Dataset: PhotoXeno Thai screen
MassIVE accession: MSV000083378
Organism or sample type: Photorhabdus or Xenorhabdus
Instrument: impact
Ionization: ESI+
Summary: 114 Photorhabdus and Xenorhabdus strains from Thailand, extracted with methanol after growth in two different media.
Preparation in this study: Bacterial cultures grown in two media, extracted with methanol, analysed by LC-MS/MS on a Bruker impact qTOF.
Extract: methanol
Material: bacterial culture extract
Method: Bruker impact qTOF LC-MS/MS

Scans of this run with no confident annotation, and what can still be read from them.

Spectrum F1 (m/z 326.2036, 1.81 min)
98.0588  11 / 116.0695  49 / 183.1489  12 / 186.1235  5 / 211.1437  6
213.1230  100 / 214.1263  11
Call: Tentatively Ile-Pro-Pro, CCC(C)C(N)C(=O)N1CCCC1C(=O)N1CCCC1C(=O)O or a related isomer (C16H27N3O4, [M+H]+). Likely class: Polypeptides. Estimated probability 0.52.
Assigned peaks: 98.0588 C5H8NO+ | 116.0695 C5H10NO2+ | 183.1489 C10H19N2O+ | 186.1235 C8H16N3O2+ | 211.1437 C11H19N2O2+ | 213.1230 C10H17N2O3+
Possible structures for C16H27N3O4 [M+H]+ (probability): 0.38 Ile-Pro-Pro, CCC(C)C(N)C(=O)N1CCCC1C(=O)N1CCCC1C(=O)O | 0.30 Leu-Pro-Pro, CC(C)CC(N)C(=O)N1CCCC1C(=O)N1CCCC1C(=O)O | 0.32 not listed

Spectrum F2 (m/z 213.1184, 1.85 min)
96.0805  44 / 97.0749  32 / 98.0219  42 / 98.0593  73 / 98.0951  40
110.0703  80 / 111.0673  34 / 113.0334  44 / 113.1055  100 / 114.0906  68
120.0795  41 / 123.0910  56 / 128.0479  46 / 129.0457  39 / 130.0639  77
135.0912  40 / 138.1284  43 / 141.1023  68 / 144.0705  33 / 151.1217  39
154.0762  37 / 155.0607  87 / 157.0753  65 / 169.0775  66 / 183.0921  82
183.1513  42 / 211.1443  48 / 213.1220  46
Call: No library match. Formula: undetermined. Low-mass fragments fit 138.1284 C9H16N+, 113.1055 C6H13N2+, 98.0951 C6H12N+.

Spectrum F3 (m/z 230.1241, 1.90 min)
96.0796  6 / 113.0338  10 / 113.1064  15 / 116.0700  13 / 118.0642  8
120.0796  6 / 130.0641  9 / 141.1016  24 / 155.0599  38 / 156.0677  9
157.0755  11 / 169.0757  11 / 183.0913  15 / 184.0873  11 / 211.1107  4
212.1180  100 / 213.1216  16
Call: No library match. Formula: undetermined. Low-mass fragments fit 113.1064 C6H13N2+.

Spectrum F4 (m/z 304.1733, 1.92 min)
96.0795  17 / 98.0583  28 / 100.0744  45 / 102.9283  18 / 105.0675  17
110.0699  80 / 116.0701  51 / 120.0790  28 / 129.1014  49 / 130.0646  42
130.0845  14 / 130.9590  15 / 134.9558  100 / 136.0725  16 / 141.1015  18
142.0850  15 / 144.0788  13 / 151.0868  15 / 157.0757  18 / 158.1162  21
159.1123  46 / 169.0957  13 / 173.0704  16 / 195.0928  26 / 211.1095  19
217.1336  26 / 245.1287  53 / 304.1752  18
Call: Tentative composition C15H22N5O2+. Likely class: Carboxylic acids and derivatives. A better scan would help confirm this. Estimated probability 0.89.
Assigned peaks: 96.0795 C6H10N+ | 100.0744 C5H10NO+ | 105.0675 C8H9+ | 110.0699 C5H8N3+ | 116.0701 C5H10NO2+ | 120.0790 C8H10N+ | 130.0646 C9H8N+ | 130.0845 C6H12NO2+ | 141.1015 C7H13N2O+ | 142.0850 C7H12NO2+ | 144.0788 C10H10N+ | 151.0868 C8H11N2O+ | 157.0757 C10H9N2+ | 158.1162 C8H16NO2+ | 159.1123 C7H15N2O2+ | 169.0957 C8H13N2O2+ | 173.0704 C10H9N2O+ | 195.0928 C13H11N2+ | 217.1336 C13H17N2O+ (C2H5N3O lost) | 245.1287 C14H17N2O2+ (CH5N3 lost) | 304.1752 C15H22N5O2+ precursor

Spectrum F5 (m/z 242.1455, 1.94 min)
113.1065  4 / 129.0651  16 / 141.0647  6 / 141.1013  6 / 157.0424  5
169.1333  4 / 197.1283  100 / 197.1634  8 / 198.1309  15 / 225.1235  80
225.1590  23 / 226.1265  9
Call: Tentative composition C11H20N3O3+. Estimated probability 0.85.
Assigned peaks: 113.1065 C6H13N2+ | 129.0651 C5H9N2O2+ | 141.0647 C6H9N2O2+ | 141.1013 C7H13N2O+ | 169.1333 C9H17N2O+ (C2H3NO2 lost) | 197.1283 C10H17N2O2+ (CH3NO lost) | 225.1235 C11H17N2O3+ (NH3 lost)

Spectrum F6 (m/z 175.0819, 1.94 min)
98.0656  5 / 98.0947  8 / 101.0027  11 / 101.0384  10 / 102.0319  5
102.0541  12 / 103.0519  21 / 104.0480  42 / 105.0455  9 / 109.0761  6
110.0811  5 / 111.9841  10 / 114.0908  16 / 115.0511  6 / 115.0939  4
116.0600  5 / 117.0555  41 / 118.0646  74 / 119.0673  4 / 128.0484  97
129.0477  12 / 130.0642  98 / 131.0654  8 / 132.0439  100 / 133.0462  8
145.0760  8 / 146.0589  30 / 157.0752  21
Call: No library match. Formula: undetermined. Low-mass fragments fit 109.0761 C6H9N2+, 102.0541 C4H8NO2+, 98.0947 C6H12N+.

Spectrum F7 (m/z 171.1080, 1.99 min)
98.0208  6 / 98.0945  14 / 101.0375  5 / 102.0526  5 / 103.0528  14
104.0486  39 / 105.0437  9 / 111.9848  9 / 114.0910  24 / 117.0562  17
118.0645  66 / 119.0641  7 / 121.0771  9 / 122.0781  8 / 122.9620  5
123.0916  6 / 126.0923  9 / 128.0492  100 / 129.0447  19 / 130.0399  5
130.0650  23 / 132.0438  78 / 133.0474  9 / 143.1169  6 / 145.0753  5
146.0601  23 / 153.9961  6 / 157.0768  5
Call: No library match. Formula: undetermined.

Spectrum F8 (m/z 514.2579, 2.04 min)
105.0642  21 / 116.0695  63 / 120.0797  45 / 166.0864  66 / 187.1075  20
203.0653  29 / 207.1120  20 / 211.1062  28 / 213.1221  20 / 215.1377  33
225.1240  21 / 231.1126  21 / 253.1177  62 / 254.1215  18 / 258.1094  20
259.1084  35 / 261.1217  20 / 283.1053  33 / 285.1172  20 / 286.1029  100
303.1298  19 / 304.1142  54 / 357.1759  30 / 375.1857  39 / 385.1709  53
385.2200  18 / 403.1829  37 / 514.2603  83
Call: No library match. Formula: undetermined. Precursor loses C5H7NO3 to 385.2200. Low-mass fragments fit 116.0695 C5H10NO2+.

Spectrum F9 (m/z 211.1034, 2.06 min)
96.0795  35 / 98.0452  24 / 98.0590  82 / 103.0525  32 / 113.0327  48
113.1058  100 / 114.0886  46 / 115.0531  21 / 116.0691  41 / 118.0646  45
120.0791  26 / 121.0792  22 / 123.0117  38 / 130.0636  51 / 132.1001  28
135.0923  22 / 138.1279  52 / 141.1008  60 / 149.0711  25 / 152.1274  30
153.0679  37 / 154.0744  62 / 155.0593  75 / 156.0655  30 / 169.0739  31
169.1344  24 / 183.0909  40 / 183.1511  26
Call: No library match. Formula: undetermined. Low-mass fragments fit 138.1279 C9H16N+, 116.0691 C5H10NO2+, 113.1058 C6H13N2+.

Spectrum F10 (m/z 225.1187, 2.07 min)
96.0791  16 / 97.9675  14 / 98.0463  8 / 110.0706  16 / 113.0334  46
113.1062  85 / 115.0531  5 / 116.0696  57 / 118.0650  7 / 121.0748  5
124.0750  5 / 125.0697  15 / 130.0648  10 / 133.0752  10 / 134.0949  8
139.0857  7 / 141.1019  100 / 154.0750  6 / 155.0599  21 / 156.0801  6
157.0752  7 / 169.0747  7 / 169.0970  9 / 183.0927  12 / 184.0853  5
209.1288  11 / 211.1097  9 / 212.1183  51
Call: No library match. Formula: undetermined. Low-mass fragments fit 116.0696 C5H10NO2+, 113.1062 C6H13N2+.

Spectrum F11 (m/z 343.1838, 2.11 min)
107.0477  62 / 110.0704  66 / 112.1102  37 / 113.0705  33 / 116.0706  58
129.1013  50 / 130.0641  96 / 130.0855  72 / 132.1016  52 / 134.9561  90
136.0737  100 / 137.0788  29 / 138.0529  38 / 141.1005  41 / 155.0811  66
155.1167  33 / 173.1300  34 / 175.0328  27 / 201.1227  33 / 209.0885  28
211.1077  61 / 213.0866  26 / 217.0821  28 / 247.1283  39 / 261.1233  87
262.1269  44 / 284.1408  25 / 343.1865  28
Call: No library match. Formula: undetermined. Low-mass fragments fit 116.0706 C5H10NO2+, 112.1102 C7H14N+.

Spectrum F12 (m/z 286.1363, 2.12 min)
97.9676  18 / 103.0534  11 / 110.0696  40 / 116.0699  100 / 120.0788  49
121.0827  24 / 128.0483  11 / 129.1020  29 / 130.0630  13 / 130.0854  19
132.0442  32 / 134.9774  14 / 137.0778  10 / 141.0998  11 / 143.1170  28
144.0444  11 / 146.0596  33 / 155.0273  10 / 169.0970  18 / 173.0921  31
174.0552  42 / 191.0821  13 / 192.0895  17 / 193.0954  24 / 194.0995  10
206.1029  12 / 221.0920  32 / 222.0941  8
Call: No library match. Formula: undetermined. Low-mass fragments fit 116.0699 C5H10NO2+.

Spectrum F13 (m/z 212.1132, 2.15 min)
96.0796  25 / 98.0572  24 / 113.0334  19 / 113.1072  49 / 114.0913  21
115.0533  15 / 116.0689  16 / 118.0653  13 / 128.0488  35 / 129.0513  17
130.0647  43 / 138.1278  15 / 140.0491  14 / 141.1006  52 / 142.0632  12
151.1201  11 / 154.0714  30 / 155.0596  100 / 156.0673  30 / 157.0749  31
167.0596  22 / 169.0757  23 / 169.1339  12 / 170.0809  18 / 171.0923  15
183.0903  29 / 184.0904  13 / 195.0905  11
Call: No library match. Formula: undetermined. Low-mass fragments fit 138.1278 C9H16N+, 113.1072 C6H13N2+.

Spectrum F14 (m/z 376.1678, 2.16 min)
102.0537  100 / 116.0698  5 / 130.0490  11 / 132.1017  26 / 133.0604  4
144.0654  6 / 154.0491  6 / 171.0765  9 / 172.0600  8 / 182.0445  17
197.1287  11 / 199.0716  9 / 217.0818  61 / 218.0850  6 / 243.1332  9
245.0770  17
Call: Likely formula C15H25N3O8 ([M+H]+, ion C15H26N3O8+). Likely class: Polypeptides. Estimated probability 0.97.
Assigned peaks: 102.0537 C4H8NO2+ | 116.0698 C5H10NO2+ | 130.0490 C5H8NO3+ | 132.1017 C6H14NO2+ | 133.0604 C4H9N2O3+ | 144.0654 C6H10NO3+ | 154.0491 C7H8NO3+ | 171.0765 C7H11N2O3+ | 172.0600 C7H10NO4+ | 182.0445 C8H8NO4+ | 197.1287 C10H17N2O2+ | 199.0716 C8H11N2O4+ | 217.0818 C8H13N2O5+ | 243.1332 C11H19N2O4+
Possible structures for C15H25N3O8 [M+H]+ (probability): 0.07 Asp-Glu-Ile, CCC(C)C(NC(=O)C(CCC(=O)O)NC(=O)C(N)CC(=O)O)C(=O)O | 0.06 Asp-Glu-Leu, CC(C)CC(NC(=O)C(CCC(=O)O)NC(=O)C(N)CC(=O)O)C(=O)O | 0.87 not listed

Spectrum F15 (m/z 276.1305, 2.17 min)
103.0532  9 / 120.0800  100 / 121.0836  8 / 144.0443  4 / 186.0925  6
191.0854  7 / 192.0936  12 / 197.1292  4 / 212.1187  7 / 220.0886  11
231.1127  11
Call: Tentatively Cyclo(S-Phe-S-Gln), NC(=O)CCC1NC(=O)C(Cc2ccccc2)NC1=O or a related isomer (C14H17N3O3, [M+H]+). A better scan would help confirm this. Estimated probability 0.53.
Assigned peaks: 103.0532 C8H7+ | 120.0800 C8H10N+ | 144.0443 C9H6NO+ | 186.0925 C12H12NO+ (C2H6N2O2 lost) | 212.1187 C13H14N3+ (CH2O2 + H2O lost) | 231.1127 C13H15N2O2+ (CH3NO lost)
Possible structures for C14H17N3O3 [M+H]+ (probability): 0.53 Cyclo(S-Phe-S-Gln), NC(=O)CCC1NC(=O)C(Cc2ccccc2)NC1=O | 0.47 not listed
